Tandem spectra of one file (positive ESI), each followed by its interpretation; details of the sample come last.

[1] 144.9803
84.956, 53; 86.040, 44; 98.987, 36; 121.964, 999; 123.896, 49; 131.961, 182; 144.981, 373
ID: Ion formula probably C2H7ClO3P+. This scan alone may not settle the call. Some main peaks are unassigned, so the spectrum may be mixed. Observed at 591 s.

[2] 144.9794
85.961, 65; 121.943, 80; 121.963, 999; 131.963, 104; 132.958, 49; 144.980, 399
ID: Likely inorganic or metal-containing ion. Observed at 570 s.

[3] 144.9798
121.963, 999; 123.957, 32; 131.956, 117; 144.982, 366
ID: Likely inorganic or metal-containing ion. This scan alone may not settle the call. Observed at 594 s.

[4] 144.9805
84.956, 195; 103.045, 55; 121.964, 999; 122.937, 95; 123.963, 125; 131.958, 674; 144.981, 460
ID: Ion formula probably C2H7ClO3P+. This scan alone may not settle the call. Some main peaks are unassigned, so the spectrum may be mixed. Observed at 581 s.

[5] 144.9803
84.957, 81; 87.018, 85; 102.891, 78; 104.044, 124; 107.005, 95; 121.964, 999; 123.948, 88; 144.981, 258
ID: Likely inorganic or metal-containing ion. Observed at 572 s.

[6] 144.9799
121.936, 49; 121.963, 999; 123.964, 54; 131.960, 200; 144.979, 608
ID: Likely inorganic or metal-containing ion. This scan alone may not settle the call. Observed at 584 s.

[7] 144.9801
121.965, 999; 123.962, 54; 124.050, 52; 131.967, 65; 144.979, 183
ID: Likely inorganic or metal-containing ion. This scan alone may not settle the call. Observed at 592 s.

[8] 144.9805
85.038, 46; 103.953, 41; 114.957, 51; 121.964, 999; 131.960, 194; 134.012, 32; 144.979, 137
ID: Likely inorganic or metal-containing ion. Observed at 596 s.

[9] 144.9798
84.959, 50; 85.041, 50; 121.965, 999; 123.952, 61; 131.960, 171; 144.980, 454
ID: Likely inorganic or metal-containing ion. This scan alone may not settle the call. Observed at 583 s.

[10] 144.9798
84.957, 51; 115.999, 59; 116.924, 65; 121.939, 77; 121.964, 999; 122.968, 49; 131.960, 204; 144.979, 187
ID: Likely inorganic or metal-containing ion. This scan alone may not settle the call. Observed at 585 s.

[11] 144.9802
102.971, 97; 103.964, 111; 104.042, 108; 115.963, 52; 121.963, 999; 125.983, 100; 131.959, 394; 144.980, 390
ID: Ion formula probably C2H7ClO3P+. This scan alone may not settle the call. Some main peaks are unassigned, so the spectrum may be mixed. Observed at 571 s.

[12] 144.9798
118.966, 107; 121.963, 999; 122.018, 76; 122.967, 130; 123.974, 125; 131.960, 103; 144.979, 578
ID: Likely inorganic or metal-containing ion. This scan alone may not settle the call. Observed at 579 s.

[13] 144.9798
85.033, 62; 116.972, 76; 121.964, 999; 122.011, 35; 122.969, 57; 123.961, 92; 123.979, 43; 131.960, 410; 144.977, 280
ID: Likely inorganic or metal-containing ion. This scan alone may not settle the call. Observed at 582 s.

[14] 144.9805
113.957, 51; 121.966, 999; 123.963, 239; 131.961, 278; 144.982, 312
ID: Likely inorganic or metal-containing ion. Observed at 578 s.

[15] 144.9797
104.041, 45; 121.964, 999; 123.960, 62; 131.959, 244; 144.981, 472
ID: Likely inorganic or metal-containing ion. This scan alone may not settle the call. Observed at 586 s.

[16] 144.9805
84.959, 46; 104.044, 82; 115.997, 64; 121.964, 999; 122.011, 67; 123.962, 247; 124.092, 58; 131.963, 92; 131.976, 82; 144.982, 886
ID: Likely inorganic or metal-containing ion. Observed at 569 s.

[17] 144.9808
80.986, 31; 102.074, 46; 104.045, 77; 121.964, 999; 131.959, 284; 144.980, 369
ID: Ion formula probably C2H7ClO3P+. This scan alone may not settle the call. Some main peaks are unassigned, so the spectrum may be mixed. Observed at 588 s.

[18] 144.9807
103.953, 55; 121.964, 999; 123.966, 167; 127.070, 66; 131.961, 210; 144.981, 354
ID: Likely inorganic or metal-containing ion. Observed at 580 s.

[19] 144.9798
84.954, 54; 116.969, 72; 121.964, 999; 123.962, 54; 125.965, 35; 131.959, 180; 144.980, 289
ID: Likely inorganic or metal-containing ion. This scan alone may not settle the call. Observed at 593 s.

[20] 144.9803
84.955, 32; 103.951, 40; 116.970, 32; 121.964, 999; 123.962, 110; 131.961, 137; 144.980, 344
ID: Ion formula probably C2H7ClO3P+. This scan alone may not settle the call. Some main peaks are unassigned, so the spectrum may be mixed. Observed at 577 s.

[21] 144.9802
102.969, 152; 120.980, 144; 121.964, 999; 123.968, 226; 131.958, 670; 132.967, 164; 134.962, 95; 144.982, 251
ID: Ion formula probably C2H7ClO3P+. This scan alone may not settle the call. Some main peaks are unassigned, so the spectrum may be mixed. Observed at 570 s.

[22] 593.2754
80.946, 83; 418.216, 111 (C30H28NO+); 419.221, 79; 431.191, 99; 433.235, 154; 445.206, 109; 446.214, 83; 447.216, 127 (C29H27N4O+); 460.227, 118 (C32H30NO2+); 461.234, 251 (C30H29N4O+); 477.228, 86 (C30H29N4O2+); 487.257, 86; 505.216, 94; 506.230, 90 (C33H32NO4+ loss of C2H5N3O); 533.259, 189; 534.264, 78; 591.259, 180; 593.273, 999 (C35H37N4O5+ (precursor))
ID: Ion formula probably C35H37N4O5+. Observed at 597 s.

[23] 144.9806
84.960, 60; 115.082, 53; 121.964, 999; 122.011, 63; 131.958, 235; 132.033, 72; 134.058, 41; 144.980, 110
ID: Ion formula probably C2H7ClO3P+. This scan alone may not settle the call. Some main peaks are unassigned, so the spectrum may be mixed. Observed at 573 s.

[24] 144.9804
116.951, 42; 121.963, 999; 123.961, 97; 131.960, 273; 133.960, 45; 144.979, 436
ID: Ion formula probably C2H7ClO3P+. This scan alone may not settle the call. Some main peaks are unassigned, so the spectrum may be mixed. Observed at 590 s.

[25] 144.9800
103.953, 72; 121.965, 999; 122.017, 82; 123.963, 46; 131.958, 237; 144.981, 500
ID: Likely inorganic or metal-containing ion. Observed at 590 s.

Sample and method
Source: Citrus sinensis
Acquired on: maXis 4G
Preparation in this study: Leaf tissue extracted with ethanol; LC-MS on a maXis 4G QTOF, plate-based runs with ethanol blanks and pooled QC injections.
Extract: ethanol
Strain: Valencia orange
Material: leaf
Title: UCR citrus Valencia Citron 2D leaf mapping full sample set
